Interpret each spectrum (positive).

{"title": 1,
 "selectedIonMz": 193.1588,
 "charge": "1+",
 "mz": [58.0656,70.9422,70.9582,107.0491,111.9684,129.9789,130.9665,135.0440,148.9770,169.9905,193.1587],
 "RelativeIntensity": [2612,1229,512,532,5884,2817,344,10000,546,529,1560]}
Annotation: Composition C13H21O+; not identified further. A better scan would help confirm this. Some main peaks are unassigned, so the spectrum may be mixed. RT 10.4 min.

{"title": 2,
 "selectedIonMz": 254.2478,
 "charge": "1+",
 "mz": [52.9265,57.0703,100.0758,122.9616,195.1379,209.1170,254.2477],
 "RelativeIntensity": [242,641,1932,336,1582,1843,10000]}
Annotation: Composition C16H32NO+; not identified further. A better scan would help confirm this. RT 10.4 min.

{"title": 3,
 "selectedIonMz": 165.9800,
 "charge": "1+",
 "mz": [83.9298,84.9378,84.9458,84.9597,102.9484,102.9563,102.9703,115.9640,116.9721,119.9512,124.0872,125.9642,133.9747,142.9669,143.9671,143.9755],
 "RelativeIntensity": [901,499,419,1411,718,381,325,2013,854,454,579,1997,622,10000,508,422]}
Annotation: Reads as inorganic or metal-containing ion. Confidence 0.80. RT 10.4 min.

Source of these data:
Instrument: Q Exactive
Run type: blank
Method: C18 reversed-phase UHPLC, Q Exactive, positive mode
Study: SEED - Rat Cecum
